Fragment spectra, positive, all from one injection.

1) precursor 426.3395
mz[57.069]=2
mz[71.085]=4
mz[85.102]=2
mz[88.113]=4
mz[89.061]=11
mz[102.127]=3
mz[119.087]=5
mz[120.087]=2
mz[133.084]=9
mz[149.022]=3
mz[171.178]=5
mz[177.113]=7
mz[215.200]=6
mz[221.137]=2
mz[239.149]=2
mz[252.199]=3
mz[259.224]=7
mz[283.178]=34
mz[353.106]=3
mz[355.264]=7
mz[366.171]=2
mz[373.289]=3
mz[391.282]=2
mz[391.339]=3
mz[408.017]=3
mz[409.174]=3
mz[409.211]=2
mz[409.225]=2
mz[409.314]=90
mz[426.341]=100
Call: Tentative composition C21H48NO7+. This scan alone may not settle the call. Observed at 59 s.

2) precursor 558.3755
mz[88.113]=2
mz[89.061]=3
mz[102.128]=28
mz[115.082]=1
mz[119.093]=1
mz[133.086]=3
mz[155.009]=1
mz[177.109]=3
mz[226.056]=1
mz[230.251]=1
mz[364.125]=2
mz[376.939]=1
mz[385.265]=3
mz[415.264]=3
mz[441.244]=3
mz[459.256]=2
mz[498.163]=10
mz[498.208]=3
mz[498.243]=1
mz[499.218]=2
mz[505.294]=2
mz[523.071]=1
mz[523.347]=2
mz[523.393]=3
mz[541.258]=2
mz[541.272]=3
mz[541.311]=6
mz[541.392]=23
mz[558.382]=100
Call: By mass alone: 102.128 C6H16N+, 89.061 C4H9O2+. Observed at 60 s.

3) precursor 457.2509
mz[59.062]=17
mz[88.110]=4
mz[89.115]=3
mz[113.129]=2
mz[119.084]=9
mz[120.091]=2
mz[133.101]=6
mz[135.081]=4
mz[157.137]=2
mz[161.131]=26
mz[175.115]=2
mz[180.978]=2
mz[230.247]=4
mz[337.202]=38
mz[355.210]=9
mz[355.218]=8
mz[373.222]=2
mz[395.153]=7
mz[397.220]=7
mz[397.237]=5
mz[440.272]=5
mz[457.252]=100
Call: By mass alone: 135.081 C9H11O+, 133.101 C10H13+. Observed at 61 s.

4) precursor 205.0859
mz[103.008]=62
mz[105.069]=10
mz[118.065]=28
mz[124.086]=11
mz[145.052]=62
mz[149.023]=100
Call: [M+H-H2O]+ of C12H14O4; best candidate, uncertain: Monobutyl phthalate, CCCCOC(=O)c1ccccc1C(=O)O. Observed at 63 s.

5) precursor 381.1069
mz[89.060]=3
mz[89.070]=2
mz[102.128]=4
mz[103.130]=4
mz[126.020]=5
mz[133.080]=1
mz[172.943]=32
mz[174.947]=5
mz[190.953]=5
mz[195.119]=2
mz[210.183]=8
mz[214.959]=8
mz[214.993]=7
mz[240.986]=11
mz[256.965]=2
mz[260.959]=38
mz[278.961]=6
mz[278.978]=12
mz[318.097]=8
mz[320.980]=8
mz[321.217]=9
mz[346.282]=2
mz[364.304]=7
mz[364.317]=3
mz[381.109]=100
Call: By mass alone: 126.020 C5H4NO3+, 102.128 C6H16N+, 89.060 C4H9O2+. Observed at 64 s.

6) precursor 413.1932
mz[83.051]=9
mz[100.112]=100
mz[119.086]=10 (C9H11+)
mz[129.059]=44
mz[133.066]=78 (C9H9O+)
mz[190.915]=7
mz[232.918]=7
mz[279.121]=87
mz[396.252]=19
Call: Tentative composition C22H30NaO6+. (p = 0.66). Observed at 64 s.

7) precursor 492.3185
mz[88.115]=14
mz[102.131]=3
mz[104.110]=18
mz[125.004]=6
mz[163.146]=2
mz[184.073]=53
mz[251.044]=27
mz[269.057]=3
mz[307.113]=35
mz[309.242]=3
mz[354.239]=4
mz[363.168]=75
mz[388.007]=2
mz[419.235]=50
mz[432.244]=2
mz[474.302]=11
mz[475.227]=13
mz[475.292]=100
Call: Precursor loses NH3 to 475.292. Ranked ion formulas (unconfirmed): C28H43N3NaO3+, score 0.11. Observed at 65 s.

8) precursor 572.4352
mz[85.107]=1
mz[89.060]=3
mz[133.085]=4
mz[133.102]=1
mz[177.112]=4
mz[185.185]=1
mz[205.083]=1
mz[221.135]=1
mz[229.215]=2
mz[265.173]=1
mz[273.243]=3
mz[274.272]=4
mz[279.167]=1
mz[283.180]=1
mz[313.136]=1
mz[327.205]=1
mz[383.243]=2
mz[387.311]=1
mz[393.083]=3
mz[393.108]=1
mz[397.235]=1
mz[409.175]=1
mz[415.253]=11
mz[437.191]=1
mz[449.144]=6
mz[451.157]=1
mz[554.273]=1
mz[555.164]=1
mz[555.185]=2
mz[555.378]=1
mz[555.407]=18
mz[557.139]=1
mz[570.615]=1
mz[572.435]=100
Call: Composition C28H62NO10+; not identified further. This scan alone may not settle the call. Observed at 65 s.

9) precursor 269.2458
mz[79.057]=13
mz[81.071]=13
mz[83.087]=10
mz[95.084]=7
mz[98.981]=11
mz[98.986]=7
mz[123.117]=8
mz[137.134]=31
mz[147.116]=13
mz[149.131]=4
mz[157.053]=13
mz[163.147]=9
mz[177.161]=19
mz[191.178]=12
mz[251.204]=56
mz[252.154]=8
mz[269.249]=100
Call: Tentative composition C17H33O2+. This scan alone may not settle the call. Observed at 68 s.

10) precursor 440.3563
mz[89.060]=8 (C4H9O2+)
mz[102.130]=3
mz[133.087]=16
mz[149.020]=4
mz[167.037]=4
mz[177.115]=6
mz[283.177]=25 (C12H27O7+)
mz[423.283]=3
mz[423.332]=77 (C22H47O7+)
mz[423.389]=3
mz[440.359]=100 (C22H50NO7+ precursor)
Call: [M+NH4]+ of C22H46O7; a weak lead is CCCCCCCCCCOCCOCCOCCOCCOCCOCCO or something close to it. Class: Organooxygen compounds. (p = 0.59). Observed at 69 s.
Structure candidates for C22H46O7 [M+NH4]+, most likely first: CCCCCCCCCCOCCOCCOCCOCCOCCOCCO (0.59); CC(C)CCCCCCCOCCOCCOCCOCCOCCOCCO (0.05); CCCCCC(CCC)COCCOCCOCCOCCOCCOCCO (0.03); something else (0.33)

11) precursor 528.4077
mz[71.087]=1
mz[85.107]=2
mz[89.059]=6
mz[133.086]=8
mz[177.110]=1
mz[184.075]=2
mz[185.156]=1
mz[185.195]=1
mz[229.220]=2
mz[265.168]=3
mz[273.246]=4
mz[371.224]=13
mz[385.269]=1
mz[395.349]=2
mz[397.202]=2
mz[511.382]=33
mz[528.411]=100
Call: Tentative composition C26H58NO9+. This scan alone may not settle the call. Observed at 70 s.

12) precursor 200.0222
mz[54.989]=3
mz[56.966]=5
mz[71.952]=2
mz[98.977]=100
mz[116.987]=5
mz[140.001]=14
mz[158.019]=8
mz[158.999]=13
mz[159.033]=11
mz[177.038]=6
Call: Probably not a sample metabolite as such: calcium adduct ion, CaC6H10NO4+. (p = 0.80). Observed at 71 s.

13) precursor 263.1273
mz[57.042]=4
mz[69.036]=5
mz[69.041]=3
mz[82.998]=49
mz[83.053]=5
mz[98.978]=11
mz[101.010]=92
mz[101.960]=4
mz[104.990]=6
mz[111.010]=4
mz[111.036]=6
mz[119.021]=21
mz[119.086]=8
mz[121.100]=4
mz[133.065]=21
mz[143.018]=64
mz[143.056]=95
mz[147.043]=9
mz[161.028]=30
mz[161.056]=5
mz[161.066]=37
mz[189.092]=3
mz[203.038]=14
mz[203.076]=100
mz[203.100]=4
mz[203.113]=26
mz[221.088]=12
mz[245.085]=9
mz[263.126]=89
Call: Tentative composition C15H19O4+. This spectrum alone may not be enough to confirm it. Much of the strong signal is not assigned to this ion. Observed at 71 s.

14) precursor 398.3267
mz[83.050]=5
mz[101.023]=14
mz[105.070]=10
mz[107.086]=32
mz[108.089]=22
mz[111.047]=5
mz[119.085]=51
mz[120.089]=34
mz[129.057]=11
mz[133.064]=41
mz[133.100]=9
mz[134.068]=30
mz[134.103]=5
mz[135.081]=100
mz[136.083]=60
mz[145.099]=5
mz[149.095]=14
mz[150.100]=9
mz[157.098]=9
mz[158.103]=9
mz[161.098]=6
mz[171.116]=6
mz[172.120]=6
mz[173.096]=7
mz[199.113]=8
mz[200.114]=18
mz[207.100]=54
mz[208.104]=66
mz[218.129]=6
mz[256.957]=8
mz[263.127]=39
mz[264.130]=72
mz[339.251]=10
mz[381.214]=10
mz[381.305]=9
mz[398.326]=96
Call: Tentative composition C23H44NO4+. Observed at 71 s.

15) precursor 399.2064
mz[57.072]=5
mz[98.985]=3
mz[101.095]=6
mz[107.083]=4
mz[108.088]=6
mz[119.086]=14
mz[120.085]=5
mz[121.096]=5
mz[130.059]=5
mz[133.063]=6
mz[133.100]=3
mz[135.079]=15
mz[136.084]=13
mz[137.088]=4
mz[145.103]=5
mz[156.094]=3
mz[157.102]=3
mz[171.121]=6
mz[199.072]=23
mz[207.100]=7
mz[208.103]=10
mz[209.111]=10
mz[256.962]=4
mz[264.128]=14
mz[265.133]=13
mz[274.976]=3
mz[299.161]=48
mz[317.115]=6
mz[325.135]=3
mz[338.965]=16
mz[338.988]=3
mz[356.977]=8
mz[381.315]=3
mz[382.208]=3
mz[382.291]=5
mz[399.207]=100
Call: By mass alone: 157.102 C12H13+, 119.086 C9H11+. Observed at 72 s.

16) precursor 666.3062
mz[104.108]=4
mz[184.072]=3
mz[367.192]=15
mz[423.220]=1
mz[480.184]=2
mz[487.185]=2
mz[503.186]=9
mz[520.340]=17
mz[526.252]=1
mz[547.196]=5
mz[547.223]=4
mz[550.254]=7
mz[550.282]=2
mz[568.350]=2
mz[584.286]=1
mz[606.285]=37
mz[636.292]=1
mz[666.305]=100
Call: Precursor loses C2H4O2 to 606.285. By mass alone: 104.108 C5H14NO+. Observed at 75 s.

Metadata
Organism or sample type: Rattus norvegicus
Method: reversed phase LC-QTOF
Treatment: ad libitum feeding
Genotype: low capacity runner
Feeding state: Fast
Material: plasma
Time: 52 weeks of diet
Data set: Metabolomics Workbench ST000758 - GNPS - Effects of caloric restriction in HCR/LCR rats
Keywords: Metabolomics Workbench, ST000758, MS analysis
